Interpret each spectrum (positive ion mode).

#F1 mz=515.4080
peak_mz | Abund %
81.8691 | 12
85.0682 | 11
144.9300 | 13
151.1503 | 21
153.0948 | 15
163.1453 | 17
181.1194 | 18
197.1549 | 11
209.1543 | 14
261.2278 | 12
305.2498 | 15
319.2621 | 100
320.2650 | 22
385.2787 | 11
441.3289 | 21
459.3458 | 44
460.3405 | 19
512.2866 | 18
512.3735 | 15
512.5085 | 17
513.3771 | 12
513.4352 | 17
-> Tentative composition C33H55O4+. Much of the strong signal is not assigned to this ion. Eluted at 12.3 min.

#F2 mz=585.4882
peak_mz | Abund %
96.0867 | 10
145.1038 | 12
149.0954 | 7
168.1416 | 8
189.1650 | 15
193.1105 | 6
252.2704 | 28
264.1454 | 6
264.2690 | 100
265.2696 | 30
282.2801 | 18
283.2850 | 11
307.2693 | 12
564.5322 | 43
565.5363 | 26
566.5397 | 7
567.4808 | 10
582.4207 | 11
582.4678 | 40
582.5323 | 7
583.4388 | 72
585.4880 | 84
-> Tentative composition C38H65O4+. This scan alone may not settle the call. Much of the strong signal is not assigned to this ion. Eluted at 12.3 min.

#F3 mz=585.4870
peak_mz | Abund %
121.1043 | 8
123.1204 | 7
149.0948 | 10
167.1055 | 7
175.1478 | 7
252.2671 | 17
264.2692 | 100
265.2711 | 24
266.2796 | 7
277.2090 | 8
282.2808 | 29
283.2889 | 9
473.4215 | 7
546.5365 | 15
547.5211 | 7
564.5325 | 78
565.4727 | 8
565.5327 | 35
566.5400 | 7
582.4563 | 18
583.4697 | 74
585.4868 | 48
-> Tentative composition C38H65O4+. Much of the strong signal is not assigned to this ion. Eluted at 12.3 min.

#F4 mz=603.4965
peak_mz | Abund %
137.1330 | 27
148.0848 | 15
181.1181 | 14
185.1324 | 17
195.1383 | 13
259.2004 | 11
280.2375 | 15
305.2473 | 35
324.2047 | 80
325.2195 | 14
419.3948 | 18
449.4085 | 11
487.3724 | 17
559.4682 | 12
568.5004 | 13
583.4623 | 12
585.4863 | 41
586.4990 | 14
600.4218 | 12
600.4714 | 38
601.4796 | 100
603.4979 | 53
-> Tentative composition C38H67O5+. Eluted at 12.3 min.

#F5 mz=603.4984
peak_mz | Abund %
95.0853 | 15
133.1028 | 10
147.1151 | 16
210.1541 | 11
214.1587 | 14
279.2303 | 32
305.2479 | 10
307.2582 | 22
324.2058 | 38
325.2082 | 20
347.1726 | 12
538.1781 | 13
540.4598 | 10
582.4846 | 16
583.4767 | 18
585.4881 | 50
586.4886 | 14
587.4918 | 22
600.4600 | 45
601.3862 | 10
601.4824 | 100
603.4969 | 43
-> Ion formula C38H67O5+; adduct and structure open. Eluted at 12.3 min.

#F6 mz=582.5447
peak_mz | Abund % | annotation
149.0968 | 11 | C10H13O+
167.1704 | 7 | 
175.1428 | 6 | 
195.0991 | 6 | 
210.9288 | 7 | 
217.1957 | 6 | C16H25+
252.2654 | 7 | 
264.2676 | 100 | C18H34N+
265.2668 | 20 | 
282.2763 | 11 | 
291.2297 | 7 | 
302.2221 | 8 | 
528.5131 | 7 | C36H66NO+ loss of 3 H2O
545.4978 | 7 | 
546.5089 | 15 | 
547.5223 | 9 | 
561.4919 | 12 | 
564.5320 | 47 | C36H70NO3+ loss of H2O
565.5406 | 24 | 
579.4316 | 17 | 
579.4959 | 7 | 
580.4399 | 7 | 
-> Probably Cer 36:1;O3, C36H71NO4, as [M+H]+. Eluted at 12.3 min.

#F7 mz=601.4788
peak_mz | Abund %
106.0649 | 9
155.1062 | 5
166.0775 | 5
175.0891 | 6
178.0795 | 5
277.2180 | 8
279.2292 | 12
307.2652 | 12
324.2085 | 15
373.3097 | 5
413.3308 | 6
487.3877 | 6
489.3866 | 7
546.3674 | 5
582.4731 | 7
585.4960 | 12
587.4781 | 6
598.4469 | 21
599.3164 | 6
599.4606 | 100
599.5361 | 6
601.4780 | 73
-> Fragments with one fitting formula: 155.1062 C9H15O2+, 106.0649 C7H8N+. Eluted at 12.4 min.

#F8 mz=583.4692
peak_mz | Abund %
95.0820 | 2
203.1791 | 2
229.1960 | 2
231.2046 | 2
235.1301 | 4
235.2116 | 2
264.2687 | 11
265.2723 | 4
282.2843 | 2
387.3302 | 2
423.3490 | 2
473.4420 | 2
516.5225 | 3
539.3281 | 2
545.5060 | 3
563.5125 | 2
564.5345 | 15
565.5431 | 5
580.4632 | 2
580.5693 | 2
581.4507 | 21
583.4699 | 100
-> Tentative composition C36H64NaO4+. Another ion of the same compound would help confirm this. Eluted at 12.4 min.

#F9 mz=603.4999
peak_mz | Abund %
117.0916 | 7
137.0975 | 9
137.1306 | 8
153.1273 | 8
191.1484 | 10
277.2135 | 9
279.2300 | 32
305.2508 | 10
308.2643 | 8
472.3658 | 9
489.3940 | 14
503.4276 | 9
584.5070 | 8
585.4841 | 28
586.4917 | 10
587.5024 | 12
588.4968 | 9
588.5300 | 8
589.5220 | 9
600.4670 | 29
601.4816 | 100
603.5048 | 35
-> Ion formula C38H67O5+; adduct and structure open. This scan alone may not settle the call. Eluted at 12.4 min.

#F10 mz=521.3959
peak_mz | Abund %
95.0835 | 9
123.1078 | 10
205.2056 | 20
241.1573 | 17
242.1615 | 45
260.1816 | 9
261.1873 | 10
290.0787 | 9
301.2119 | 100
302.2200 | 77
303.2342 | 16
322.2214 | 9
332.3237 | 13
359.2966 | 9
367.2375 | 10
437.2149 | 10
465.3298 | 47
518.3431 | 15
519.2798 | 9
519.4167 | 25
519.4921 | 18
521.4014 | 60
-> Unknown. Eluted at 12.4 min.

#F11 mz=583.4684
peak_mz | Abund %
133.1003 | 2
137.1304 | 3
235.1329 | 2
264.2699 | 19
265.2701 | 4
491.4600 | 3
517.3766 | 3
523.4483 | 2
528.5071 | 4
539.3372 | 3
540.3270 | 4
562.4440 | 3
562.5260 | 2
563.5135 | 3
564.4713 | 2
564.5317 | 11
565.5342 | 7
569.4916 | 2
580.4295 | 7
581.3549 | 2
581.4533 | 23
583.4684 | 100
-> Tentative composition C36H64NaO4+. Eluted at 12.4 min.

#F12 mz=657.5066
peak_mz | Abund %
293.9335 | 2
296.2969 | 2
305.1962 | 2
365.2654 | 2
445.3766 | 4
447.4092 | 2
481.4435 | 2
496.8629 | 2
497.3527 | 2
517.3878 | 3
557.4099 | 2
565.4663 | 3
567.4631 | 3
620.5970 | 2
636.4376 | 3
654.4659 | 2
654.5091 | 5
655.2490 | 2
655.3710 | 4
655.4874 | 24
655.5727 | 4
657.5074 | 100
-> Tentative composition C39H70NaO6+. This scan alone may not settle the call. Eluted at 12.4 min.

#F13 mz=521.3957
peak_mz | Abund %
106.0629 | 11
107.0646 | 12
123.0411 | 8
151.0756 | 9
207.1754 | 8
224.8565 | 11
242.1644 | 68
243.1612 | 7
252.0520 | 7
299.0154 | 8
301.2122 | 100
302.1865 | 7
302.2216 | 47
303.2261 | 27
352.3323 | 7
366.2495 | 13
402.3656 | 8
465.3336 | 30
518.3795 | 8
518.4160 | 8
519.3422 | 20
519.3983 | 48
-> Precursor loses C4H8 to 465.3336. Fragments with one fitting formula: 151.0756 C9H11O2+. Eluted at 12.4 min.

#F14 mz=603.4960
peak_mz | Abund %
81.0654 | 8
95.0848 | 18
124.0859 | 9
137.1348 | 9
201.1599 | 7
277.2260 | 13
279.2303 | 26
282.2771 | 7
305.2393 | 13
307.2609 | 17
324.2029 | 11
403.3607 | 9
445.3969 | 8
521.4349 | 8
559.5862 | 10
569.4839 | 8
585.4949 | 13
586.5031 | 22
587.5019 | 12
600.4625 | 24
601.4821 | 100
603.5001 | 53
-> Tentative composition C38H67O5+. This scan alone may not settle the call. Eluted at 12.4 min.

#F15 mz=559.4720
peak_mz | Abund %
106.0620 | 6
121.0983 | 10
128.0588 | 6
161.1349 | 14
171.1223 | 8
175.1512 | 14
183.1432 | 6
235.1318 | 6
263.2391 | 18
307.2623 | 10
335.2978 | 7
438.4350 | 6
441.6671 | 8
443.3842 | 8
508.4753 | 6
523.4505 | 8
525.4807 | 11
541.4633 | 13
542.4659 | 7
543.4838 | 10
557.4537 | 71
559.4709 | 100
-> Ion formula C36H63O4+; adduct and structure open. Eluted at 12.4 min.

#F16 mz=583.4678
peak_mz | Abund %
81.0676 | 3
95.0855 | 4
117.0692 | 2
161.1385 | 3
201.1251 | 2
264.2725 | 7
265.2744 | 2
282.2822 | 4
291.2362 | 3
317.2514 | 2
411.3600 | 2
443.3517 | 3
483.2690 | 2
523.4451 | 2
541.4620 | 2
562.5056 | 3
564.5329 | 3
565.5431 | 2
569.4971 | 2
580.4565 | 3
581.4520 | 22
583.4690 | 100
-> Fragments with one fitting formula: 117.0692 C9H9+, 95.0855 C7H11+. Eluted at 12.5 min.

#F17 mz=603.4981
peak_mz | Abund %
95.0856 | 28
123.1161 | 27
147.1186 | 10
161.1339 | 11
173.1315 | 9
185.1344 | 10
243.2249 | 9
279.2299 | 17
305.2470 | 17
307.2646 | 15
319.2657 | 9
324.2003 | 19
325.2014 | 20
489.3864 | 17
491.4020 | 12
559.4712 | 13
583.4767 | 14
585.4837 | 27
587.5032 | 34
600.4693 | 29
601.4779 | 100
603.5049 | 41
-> Tentative composition C38H67O5+. Eluted at 12.5 min.

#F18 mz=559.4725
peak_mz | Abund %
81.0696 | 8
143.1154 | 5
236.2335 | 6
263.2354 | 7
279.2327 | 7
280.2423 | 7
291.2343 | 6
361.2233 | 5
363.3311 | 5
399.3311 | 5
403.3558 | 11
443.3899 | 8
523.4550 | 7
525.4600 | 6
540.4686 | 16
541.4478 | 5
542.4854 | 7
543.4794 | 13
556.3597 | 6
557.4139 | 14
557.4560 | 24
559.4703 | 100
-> Tentative composition C36H63O4+. Eluted at 12.5 min.

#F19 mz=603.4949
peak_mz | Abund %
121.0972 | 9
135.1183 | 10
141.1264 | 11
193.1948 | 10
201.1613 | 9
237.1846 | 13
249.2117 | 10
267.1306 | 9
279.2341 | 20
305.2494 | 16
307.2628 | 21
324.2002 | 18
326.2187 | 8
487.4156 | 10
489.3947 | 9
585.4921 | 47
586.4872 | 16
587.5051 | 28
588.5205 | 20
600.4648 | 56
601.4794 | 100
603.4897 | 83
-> Fragments with one fitting formula: 121.0972 C4H13N2O2+. Eluted at 12.5 min.

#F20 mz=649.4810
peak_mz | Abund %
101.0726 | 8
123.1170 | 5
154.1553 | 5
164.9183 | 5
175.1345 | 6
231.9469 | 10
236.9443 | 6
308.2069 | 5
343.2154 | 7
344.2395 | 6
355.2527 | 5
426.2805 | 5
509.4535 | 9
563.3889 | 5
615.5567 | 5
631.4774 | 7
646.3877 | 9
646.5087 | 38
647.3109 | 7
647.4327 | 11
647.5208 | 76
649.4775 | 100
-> Tentative composition C40H66NaO5+. Another ion of the same compound would help confirm this. Eluted at 12.5 min.

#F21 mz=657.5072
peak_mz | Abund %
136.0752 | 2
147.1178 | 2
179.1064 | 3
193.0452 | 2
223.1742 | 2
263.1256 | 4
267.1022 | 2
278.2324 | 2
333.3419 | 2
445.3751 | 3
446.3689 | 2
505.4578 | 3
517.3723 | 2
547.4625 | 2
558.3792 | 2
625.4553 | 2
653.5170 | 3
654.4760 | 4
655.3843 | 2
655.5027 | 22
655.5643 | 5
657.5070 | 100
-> Tentative composition C39H70NaO6+. This scan alone may not settle the call. Eluted at 12.5 min.

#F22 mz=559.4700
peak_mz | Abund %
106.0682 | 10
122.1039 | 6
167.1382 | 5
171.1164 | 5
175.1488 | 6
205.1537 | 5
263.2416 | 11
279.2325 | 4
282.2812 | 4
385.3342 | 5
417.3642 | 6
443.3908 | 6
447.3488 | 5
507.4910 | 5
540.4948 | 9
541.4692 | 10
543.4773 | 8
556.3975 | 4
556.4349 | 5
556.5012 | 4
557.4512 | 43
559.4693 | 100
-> Tentative composition C36H63O4+. This scan alone may not settle the call. Eluted at 12.5 min.

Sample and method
Species: Mus musculus
MS platform: maXis
Preparation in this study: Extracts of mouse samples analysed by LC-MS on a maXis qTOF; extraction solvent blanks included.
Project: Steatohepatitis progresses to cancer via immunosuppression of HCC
Keywords: HCC, NAFLD, NASH
